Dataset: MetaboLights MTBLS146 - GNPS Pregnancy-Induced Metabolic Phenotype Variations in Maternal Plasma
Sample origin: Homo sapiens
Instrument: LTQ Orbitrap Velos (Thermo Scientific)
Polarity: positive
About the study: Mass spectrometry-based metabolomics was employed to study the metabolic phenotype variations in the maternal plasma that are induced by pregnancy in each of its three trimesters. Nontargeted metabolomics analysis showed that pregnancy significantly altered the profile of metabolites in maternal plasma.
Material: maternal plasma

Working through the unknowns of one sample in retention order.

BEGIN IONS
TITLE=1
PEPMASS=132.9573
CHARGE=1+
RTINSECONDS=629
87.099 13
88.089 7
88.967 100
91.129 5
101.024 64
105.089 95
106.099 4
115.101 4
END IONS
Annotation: Reads as inorganic or metal-containing ion. A better scan would help confirm this. Estimated probability 0.64.

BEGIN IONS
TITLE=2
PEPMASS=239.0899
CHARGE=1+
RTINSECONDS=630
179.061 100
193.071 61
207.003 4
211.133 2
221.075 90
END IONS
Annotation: Tentative composition C12H15O5+. A better scan would help confirm this. Much of the strong signal is not assigned to this ion.

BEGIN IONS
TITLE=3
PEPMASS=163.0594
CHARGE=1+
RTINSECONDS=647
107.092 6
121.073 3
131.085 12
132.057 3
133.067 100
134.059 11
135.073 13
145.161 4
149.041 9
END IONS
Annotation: Tentative composition C6H11O5+. A better scan would help confirm this. Much of the strong signal is not assigned to this ion.

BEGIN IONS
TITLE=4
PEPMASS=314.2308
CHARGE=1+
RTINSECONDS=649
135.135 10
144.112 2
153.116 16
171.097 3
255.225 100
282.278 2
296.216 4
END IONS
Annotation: Tentative composition C17H32NO4+. A better scan would help confirm this. Much of the strong signal is not assigned to this ion.

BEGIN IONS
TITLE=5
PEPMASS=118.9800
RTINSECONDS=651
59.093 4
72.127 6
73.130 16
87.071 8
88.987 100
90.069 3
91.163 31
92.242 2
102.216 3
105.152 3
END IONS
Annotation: Reads as inorganic or metal-containing ion. A better scan would help confirm this. Estimated probability 0.78.

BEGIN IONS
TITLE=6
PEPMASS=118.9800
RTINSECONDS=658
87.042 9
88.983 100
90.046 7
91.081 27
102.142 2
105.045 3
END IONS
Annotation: Reads as inorganic or metal-containing ion. A better scan would help confirm this. Estimated probability 0.78.

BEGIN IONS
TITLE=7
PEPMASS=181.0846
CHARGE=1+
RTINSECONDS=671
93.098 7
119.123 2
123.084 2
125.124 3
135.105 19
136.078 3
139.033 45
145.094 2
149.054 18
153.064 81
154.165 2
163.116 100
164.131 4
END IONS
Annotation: Tentative composition C10H13O3+. A better scan would help confirm this. Much of the strong signal is not assigned to this ion.

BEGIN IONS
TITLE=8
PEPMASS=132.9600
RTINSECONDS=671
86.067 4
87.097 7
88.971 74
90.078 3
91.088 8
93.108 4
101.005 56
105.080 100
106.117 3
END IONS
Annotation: Reads as inorganic or metal-containing ion. A better scan would help confirm this. Estimated probability 0.78.

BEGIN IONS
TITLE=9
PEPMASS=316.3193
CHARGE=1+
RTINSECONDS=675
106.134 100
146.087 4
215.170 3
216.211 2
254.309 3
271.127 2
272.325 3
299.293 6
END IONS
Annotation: Tentative composition C19H42NO2+. A better scan would help confirm this. Much of the strong signal is not assigned to this ion.

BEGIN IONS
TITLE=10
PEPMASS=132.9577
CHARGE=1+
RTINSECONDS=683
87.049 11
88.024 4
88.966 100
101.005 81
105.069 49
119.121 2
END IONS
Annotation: Reads as inorganic or metal-containing ion. A better scan would help confirm this. Estimated probability 0.74.

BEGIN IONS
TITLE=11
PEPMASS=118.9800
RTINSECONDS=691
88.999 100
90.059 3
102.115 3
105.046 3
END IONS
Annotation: Reads as inorganic or metal-containing ion. A better scan would help confirm this. Estimated probability 0.78.

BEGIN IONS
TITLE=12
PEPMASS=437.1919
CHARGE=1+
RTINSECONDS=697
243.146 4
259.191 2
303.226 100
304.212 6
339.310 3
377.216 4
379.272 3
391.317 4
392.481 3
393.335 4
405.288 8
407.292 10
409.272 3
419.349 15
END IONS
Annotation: Tentative composition C24H30NaO6+. Another ion of the same compound would help confirm this. Much of the strong signal is not assigned to this ion.

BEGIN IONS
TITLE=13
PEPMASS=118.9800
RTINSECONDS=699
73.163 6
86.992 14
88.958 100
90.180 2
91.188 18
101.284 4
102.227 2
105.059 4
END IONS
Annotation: Reads as inorganic or metal-containing ion. A better scan would help confirm this. Estimated probability 0.78.

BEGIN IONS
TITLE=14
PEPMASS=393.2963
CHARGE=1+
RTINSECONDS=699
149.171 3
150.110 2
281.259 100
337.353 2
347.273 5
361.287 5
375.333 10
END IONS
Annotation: Tentative composition C22H42NaO4+. Another ion of the same compound would help confirm this. Much of the strong signal is not assigned to this ion.

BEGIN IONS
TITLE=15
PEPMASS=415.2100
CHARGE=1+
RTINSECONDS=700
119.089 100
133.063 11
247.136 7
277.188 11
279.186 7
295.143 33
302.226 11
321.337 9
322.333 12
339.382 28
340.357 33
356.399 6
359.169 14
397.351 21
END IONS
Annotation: Tentative composition C24H31O6+. A better scan would help confirm this. Much of the strong signal is not assigned to this ion.

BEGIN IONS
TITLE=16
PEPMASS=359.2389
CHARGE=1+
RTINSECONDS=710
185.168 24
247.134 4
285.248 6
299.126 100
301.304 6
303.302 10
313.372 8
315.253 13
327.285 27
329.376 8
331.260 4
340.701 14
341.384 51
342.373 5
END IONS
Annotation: Reads as siloxane background ion. A better scan would help confirm this. Estimated probability 0.93.

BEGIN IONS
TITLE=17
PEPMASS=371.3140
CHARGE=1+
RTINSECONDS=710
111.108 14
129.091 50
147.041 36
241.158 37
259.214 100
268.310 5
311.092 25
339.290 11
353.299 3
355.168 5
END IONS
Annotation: Tentative composition C22H43O4+. A better scan would help confirm this. Much of the strong signal is not assigned to this ion.

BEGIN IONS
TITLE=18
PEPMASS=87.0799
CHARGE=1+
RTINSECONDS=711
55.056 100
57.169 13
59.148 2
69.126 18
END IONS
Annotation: The ion is C5H11O+. A better scan would help confirm this. Much of the strong signal is not assigned to this ion.

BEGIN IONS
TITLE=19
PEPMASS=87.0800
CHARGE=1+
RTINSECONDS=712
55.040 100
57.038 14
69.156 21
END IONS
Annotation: The ion is C5H11O+. A better scan would help confirm this. Much of the strong signal is not assigned to this ion.

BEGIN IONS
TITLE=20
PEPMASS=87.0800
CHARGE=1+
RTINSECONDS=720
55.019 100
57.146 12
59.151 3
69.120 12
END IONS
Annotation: The ion is C5H11O+. A better scan would help confirm this. Much of the strong signal is not assigned to this ion.

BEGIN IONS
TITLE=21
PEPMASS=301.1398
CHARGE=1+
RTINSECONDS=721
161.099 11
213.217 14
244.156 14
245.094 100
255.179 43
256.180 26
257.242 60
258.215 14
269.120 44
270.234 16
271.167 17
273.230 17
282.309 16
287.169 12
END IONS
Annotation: Tentative composition C16H22NaO4+. Another ion of the same compound would help confirm this. Much of the strong signal is not assigned to this ion.

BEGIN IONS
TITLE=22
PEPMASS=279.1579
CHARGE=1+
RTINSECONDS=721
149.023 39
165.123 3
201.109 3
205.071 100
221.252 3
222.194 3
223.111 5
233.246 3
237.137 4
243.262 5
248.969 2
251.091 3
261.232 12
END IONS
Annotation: Tentative composition C16H23O4+. A better scan would help confirm this. Much of the strong signal is not assigned to this ion.

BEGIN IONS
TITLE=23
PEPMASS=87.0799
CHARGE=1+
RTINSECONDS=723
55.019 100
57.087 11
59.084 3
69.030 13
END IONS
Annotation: Tentative composition C5H11O+. A better scan would help confirm this. Much of the strong signal is not assigned to this ion.

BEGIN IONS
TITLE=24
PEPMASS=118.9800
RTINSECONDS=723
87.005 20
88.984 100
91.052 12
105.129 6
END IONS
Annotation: Reads as inorganic or metal-containing ion. A better scan would help confirm this. Estimated probability 0.78.

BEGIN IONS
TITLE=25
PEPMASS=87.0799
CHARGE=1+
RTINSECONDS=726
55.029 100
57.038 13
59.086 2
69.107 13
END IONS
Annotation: Tentative composition C5H11O+. A better scan would help confirm this. Much of the strong signal is not assigned to this ion.

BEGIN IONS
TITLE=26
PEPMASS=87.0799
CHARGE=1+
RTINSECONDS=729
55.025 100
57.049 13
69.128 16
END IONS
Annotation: Tentative composition C5H11O+. A better scan would help confirm this. Much of the strong signal is not assigned to this ion.

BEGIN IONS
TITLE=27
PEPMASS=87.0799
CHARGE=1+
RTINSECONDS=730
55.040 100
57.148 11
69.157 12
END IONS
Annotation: The ion is C5H11O+. A better scan would help confirm this. Much of the strong signal is not assigned to this ion.

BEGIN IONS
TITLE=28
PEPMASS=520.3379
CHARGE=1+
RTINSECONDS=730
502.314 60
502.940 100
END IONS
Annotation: Tentative composition C26H51NO7P+. A better scan would help confirm this. Much of the strong signal is not assigned to this ion.

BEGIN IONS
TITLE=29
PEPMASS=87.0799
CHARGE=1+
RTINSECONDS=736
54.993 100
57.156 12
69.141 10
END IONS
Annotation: Tentative composition C5H11O+. A better scan would help confirm this. Much of the strong signal is not assigned to this ion.
